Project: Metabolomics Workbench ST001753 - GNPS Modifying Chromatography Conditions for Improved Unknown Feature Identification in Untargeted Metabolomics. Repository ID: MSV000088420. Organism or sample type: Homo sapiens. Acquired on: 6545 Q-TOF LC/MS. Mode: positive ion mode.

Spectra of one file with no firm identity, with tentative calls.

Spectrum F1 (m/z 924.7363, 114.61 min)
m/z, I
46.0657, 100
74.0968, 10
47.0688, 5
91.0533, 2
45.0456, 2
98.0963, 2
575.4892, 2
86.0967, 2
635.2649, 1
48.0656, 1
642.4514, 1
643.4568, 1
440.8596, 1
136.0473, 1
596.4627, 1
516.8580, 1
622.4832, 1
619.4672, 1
Fragments with one fitting formula: 74.0968 C4H12N+, 46.0657 C2H8N+.

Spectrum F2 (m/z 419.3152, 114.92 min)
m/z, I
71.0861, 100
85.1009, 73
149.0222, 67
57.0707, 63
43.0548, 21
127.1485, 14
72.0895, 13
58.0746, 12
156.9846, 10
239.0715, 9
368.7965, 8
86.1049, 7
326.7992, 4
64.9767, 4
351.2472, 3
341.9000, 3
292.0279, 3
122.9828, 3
Ion formula probably C26H43O4+. The call may need more than this one scan.
Peak assignments: 43.0548: C3H7+; 57.0707: C4H9+; 71.0861: C5H11+; 85.1009: C6H13+; 127.1485: C9H19+; 149.0222: C8H5O3+

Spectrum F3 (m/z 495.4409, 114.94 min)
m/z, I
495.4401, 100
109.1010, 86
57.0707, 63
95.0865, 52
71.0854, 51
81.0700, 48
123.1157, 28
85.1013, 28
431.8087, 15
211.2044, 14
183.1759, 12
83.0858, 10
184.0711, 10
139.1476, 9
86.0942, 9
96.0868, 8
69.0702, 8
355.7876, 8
Fragments with one fitting formula: 139.1476 C10H19+, 109.1010 C8H13+, 85.1013 C6H13+, 83.0858 C6H11+, 81.0700 C6H9+, 71.0854 C5H11+, 69.0702 C5H9+.

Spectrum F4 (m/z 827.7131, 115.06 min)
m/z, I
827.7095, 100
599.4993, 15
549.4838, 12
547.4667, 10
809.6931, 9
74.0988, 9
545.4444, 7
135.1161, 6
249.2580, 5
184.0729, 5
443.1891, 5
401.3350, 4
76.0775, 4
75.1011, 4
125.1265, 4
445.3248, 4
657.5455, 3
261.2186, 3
Fragments with one fitting formula: 135.1161 C10H15+.

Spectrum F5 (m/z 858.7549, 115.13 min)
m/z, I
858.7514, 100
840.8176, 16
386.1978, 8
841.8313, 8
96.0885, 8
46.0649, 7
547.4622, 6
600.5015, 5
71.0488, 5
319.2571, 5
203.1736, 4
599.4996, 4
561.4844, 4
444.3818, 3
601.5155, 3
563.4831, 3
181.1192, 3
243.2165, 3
Ion formula probably C54H100NO6+.

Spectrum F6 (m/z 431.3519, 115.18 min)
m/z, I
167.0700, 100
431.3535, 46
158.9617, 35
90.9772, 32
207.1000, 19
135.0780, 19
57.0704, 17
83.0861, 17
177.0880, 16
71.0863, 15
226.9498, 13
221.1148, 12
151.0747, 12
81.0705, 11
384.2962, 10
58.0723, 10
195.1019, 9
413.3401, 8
Ion formula probably C28H47O3+.
Peak assignments: 57.0704: C4H9+; 71.0863: C5H11+; 81.0705: C6H9+; 83.0861: C6H11+; 151.0747: C9H11O2+; 167.0700: C9H11O3+; 195.1019: C11H15O3+; 413.3401: C28H45O2+; 431.3535: precursor

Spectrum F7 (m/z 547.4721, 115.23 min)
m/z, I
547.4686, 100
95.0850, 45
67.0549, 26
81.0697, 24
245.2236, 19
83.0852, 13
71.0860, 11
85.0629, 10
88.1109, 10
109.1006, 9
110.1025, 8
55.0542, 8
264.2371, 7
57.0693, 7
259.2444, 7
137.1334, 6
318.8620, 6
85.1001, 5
Ion formula probably C35H63O4+.
Peak assignments: 55.0542: C4H7+; 57.0693: C4H9+; 67.0549: C5H7+; 71.0860: C5H11+; 81.0697: C6H9+; 83.0852: C6H11+; 85.1001: C6H13+; 95.0850: C7H11+; 109.1006: C8H13+; 547.4686: precursor

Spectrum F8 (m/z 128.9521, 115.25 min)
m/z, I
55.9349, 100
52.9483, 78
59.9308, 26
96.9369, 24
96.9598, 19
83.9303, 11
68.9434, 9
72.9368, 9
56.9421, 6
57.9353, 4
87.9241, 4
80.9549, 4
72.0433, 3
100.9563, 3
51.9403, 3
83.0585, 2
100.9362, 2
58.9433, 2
Reads as inorganic or metal-containing ion.

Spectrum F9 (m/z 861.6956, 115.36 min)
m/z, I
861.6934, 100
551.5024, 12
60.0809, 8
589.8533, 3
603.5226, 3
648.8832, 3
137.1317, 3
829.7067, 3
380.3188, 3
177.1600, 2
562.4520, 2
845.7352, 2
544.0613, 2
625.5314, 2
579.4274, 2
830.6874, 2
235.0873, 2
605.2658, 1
Fragments with one fitting formula: 137.1317 C10H17+, 60.0809 C3H10N+.

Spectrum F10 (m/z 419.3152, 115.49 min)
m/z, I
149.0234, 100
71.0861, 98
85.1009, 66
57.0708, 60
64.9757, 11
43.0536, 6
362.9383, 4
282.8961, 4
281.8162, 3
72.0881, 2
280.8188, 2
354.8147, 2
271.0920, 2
Fragments with one fitting formula: 85.1009 C6H13+, 43.0536 C3H7+.

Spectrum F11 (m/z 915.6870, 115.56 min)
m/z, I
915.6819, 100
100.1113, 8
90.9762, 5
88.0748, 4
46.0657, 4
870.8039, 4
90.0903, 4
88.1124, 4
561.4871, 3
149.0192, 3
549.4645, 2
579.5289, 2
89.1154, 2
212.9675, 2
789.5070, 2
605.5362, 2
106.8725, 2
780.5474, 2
Fragments with one fitting formula: 100.1113 C6H14N+, 88.1124 C5H14N+, 46.0657 C2H8N+.

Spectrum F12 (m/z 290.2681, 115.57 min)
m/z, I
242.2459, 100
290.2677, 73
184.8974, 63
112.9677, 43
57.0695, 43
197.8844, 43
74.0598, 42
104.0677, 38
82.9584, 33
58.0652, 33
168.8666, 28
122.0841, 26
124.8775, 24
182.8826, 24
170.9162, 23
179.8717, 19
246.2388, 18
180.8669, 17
Ion formula probably C16H36NO3+. Some main peaks are unassigned, so the spectrum may be mixed.

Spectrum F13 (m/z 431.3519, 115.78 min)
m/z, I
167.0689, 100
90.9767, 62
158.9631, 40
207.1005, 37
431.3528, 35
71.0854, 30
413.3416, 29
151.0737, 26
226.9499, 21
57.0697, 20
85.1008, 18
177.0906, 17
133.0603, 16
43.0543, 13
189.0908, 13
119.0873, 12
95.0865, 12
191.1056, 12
Ion formula probably C28H47O3+.
Peak assignments: 43.0543: C3H7+; 57.0697: C4H9+; 71.0854: C5H11+; 85.1008: C6H13+; 167.0689: C9H11O3+; 177.0906: C11H13O2+; 189.0908: C12H13O2+; 191.1056: C12H15O2+; 207.1005: C12H15O3+; 413.3416: C28H45O2+; 431.3528: precursor
Chance of each structure for C28H46O3 [M+H]+: CC(=CCC1=C(O)C(C)=C(C)C(=O)C1=O)CCCC(C)CCCC(C)CCCC(C)C 28%; CC1=C(C)C2=C(CCC(C)(CCCC(C)CCCC(C)CCCC(C)C)O2)C(=O)C1=O 16%; COC1=C(CC=C(C)CCCC(C)CCCC(C)CCCC(C)C)C(=O)C(C)=CC1=O 4%; other 52%

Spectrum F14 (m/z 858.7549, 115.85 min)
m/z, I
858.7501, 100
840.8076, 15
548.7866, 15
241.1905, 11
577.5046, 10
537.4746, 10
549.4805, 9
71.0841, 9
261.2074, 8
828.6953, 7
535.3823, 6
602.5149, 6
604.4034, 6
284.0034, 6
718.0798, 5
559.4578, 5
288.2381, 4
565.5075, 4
Ion formula probably C54H100NO6+.

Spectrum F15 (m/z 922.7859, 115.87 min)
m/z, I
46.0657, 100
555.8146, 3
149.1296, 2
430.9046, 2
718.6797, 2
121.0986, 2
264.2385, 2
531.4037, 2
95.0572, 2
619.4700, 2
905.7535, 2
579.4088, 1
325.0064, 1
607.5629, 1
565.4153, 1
Ion formula probably C59H104NO6+. Likely class: Glycerolipids.

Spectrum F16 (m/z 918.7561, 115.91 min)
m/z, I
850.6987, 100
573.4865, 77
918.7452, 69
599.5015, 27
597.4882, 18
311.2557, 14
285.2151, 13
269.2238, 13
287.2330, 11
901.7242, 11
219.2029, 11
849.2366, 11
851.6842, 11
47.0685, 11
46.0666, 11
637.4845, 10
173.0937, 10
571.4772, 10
Unknown.

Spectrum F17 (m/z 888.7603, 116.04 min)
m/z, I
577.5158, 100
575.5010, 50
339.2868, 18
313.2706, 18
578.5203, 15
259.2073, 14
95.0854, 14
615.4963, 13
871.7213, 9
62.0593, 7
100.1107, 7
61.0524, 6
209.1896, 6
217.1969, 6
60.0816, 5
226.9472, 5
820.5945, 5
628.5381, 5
Fragments with one fitting formula: 95.0854 C7H11+, 62.0593 C2H8NO+.

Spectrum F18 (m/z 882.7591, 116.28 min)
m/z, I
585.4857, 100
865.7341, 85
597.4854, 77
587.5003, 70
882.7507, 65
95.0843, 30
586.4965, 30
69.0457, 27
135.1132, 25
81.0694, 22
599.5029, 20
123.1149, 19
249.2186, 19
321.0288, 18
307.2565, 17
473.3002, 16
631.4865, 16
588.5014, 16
Mass differences fit NH3 to 865.7341. Fragments with one fitting formula: 81.0694 C6H9+.

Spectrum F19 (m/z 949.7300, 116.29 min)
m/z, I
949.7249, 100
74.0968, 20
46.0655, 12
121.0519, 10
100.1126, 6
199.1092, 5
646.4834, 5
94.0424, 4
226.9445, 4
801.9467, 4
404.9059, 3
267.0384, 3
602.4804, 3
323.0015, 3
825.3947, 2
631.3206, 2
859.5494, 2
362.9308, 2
Fragments with one fitting formula: 74.0968 C4H12N+, 46.0655 C2H8N+.

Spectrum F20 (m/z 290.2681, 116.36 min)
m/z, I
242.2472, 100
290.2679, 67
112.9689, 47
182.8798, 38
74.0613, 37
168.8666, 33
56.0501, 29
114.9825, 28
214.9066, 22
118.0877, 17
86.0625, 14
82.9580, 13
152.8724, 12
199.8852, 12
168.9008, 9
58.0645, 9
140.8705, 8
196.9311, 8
Ion formula probably C16H36NO3+.

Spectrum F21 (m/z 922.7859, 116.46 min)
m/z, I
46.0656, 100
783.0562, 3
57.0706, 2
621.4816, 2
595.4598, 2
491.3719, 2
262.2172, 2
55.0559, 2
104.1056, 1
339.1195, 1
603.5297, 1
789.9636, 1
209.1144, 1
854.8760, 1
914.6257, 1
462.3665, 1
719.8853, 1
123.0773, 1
Ion formula probably C59H104NO6+. Likely class: Glycerolipids.

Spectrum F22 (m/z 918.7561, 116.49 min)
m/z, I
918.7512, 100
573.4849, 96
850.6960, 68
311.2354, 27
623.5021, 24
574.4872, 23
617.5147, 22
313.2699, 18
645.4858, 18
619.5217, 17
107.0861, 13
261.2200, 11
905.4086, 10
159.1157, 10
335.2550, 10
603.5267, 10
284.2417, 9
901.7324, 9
Ion formula probably C59H100NO6+. Likely class: Glycerolipids.
Peak assignments: 107.0861: C8H11+; 159.1157: C12H15+; 261.2200: C18H29O+; 311.2354: C22H31O+; 573.4849: C37H65O4+; 623.5021: C41H67O4+; 645.4858: C43H65O4+; 918.7512: precursor

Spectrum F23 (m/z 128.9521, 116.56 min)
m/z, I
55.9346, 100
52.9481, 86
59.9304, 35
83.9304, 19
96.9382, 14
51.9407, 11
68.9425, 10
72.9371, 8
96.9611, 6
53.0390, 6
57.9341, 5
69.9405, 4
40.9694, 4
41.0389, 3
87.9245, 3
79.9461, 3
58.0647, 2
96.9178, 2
Reads as inorganic or metal-containing ion.

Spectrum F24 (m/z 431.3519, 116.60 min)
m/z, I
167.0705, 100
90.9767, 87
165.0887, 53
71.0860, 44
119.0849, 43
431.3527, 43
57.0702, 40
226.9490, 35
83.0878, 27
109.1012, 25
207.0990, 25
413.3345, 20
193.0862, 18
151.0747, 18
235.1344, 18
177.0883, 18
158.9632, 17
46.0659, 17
Fragments with one fitting formula: 167.0705 C9H11O3+, 119.0849 C9H11+, 109.1012 C8H13+, 71.0860 C5H11+, 57.0702 C4H9+.

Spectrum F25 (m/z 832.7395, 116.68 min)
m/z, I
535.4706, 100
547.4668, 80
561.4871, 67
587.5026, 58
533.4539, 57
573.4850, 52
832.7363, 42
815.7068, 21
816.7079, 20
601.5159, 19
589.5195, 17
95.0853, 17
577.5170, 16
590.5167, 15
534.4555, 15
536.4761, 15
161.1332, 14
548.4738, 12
The ion is C52H98NO6+. Likely class: Glycerolipids. This scan alone may not settle the call.
Peak assignments: 95.0853: C7H11+; 533.4539: C34H61O4+; 535.4706: C34H63O4+; 561.4871: C36H65O4+; 573.4850: C37H65O4+; 577.5170: C37H69O4+; 587.5026: C38H67O4+; 589.5195: C38H69O4+; 601.5159: C39H69O4+; 816.7079: C51H94NO6+; 832.7363: precursor
